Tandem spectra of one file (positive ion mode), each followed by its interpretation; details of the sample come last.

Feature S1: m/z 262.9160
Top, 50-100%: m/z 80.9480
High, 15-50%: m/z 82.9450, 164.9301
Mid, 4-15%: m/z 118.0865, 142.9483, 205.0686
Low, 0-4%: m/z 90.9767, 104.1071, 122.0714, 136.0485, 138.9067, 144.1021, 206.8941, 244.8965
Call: Likely inorganic or metal-containing ion. Retention 0.2 min.

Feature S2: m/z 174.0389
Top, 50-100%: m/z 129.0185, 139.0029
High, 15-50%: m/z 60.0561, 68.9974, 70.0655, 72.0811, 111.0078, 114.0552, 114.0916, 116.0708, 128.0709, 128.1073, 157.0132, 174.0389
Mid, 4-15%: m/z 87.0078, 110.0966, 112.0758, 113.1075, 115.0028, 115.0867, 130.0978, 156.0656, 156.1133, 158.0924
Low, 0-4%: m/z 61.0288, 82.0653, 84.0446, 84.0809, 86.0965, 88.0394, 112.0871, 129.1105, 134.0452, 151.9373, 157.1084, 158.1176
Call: Ion formula probably C5H5N5NaO+. Another ion of the same compound would help confirm this. Some main peaks are unassigned, so the spectrum may be mixed. Retention 0.3 min.

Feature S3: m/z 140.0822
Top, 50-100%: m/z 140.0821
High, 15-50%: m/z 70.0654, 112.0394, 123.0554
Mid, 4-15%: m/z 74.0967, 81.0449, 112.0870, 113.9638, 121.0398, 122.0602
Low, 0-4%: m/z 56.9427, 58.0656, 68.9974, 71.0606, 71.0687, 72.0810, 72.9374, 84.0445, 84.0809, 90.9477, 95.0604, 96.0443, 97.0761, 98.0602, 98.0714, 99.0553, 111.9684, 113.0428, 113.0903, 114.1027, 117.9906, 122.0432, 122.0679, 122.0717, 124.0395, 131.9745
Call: Ion C6H10N3O+, likely [M+H]+ of C6H9N3O; structure open. Retention 0.3 min.

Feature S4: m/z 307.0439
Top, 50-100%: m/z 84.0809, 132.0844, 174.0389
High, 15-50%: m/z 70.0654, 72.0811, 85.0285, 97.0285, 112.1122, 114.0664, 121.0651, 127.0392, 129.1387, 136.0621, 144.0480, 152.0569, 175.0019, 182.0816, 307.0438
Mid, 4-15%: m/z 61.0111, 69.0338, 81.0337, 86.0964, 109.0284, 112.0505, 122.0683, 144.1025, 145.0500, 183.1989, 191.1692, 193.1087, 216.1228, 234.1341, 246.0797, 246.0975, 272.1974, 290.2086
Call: Ion formula probably C10H12KN4O5+. Another ion of the same compound would help confirm this. Retention 0.4 min.

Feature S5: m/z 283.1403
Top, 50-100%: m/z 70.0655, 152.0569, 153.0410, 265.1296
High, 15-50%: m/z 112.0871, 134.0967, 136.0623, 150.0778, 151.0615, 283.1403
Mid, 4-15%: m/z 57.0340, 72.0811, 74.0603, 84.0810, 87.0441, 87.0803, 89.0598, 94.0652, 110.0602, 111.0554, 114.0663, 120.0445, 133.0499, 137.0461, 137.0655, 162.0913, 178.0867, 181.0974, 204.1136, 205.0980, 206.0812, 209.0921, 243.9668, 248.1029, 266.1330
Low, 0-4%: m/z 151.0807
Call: Ion formula probably C12H19N4O4+. Retention 0.4 min.

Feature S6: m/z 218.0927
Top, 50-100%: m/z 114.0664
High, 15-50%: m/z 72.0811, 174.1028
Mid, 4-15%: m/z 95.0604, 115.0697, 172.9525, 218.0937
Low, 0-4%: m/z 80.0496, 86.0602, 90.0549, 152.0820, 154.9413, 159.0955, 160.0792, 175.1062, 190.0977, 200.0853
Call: Ion formula probably C11H12N3O2+. This spectrum alone may not be enough to confirm it. Retention 0.5 min.

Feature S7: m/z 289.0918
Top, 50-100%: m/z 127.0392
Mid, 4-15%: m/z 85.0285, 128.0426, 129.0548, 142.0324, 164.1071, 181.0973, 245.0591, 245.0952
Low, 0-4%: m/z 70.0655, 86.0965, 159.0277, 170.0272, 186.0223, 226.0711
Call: Ion formula probably C12H17O8+. Another ion of the same compound would help confirm this. Retention 0.5 min.

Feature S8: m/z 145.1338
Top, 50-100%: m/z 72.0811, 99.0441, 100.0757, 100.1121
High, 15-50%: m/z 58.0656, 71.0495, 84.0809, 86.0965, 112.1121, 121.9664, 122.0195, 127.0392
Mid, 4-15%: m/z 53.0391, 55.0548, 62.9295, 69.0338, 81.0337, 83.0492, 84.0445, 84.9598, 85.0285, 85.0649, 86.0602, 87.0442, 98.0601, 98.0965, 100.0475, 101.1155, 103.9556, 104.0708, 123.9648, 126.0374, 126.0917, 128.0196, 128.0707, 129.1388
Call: Ion formula probably C7H17N2O+. Retention 0.5 min.

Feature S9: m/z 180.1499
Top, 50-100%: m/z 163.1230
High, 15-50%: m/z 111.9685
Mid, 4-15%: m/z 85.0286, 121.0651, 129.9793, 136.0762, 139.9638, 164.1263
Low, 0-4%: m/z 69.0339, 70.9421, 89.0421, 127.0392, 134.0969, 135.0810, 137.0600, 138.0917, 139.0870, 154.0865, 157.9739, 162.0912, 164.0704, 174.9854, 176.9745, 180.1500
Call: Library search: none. Formula: undetermined. Neutral losses: NH3 to 163.1230. By mass alone: 163.1230 C10H15N2+. Retention 0.7 min.

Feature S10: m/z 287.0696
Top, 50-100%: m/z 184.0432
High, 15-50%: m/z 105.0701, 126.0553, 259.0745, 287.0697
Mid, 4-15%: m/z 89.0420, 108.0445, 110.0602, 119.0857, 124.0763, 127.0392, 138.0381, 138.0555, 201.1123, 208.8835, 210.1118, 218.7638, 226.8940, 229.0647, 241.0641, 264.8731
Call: Ion formula probably C11H15N2O5S+. Retention 0.7 min.
Ranked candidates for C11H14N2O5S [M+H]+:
- Cc1ccc(S(=O)(=O)NCC(=O)NCC(=O)O)cc1 0.13
- not listed 0.87

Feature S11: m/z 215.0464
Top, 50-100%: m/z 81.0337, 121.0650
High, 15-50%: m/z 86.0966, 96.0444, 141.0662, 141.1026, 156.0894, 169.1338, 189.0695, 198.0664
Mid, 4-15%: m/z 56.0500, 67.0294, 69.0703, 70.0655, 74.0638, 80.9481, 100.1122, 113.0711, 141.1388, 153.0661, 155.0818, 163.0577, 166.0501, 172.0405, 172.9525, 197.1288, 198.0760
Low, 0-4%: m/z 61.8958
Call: The ion is C6H12N2NaO3S+. Another ion of the same compound would help confirm this. Some main peaks are unassigned, so the spectrum may be mixed. Retention 0.7 min.

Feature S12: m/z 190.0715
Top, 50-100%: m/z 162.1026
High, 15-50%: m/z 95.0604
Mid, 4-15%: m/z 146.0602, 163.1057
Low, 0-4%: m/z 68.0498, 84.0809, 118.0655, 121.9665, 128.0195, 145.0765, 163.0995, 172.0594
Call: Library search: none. Formula: undetermined. By mass alone: 95.0604 C5H7N2+. Retention 0.8 min.

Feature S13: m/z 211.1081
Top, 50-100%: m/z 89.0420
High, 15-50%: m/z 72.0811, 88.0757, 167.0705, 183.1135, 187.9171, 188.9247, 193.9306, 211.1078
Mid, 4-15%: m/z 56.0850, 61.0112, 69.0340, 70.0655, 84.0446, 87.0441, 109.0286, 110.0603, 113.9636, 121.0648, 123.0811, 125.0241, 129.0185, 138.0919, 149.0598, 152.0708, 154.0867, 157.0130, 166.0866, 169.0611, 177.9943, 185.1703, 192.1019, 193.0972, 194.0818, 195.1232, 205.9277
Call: Peaks explained: 167.0705 C9H11O3+, 72.0811 C4H10N+. Ion formula probably C10H15N2O3+. Retention 0.8 min.

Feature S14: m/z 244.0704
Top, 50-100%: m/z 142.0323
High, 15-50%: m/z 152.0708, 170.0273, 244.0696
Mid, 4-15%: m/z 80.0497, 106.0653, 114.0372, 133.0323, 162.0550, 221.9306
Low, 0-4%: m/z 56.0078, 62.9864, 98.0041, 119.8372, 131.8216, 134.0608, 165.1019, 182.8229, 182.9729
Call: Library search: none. Formula: undetermined. By mass alone: 152.0708 C8H10NO2+, 106.0653 C7H8N+, 80.0497 C5H6N+. Retention 1.0 min.

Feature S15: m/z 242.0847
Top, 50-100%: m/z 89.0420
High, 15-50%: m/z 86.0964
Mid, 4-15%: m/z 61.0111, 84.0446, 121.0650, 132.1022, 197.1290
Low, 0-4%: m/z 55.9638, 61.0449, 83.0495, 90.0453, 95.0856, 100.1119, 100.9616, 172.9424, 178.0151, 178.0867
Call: [M+H]+ of C11H15NO3S; a weak lead is CSCCCNc1c(O)cccc1C(=O)O or something close to it. Retention 2.4 min.
Ranked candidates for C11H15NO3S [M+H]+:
- CSCCCNc1cc(C(=O)O)ccc1O 0.28
- CSCCCNc1c(O)cccc1C(=O)O 0.26
- not listed 0.46

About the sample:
Sample origin: Mus musculus
Instrument: Q Exactive
Sample: blank or medium control
Sample metadata: material: feces
Project: Mono-Colonized GF Reporter Mice
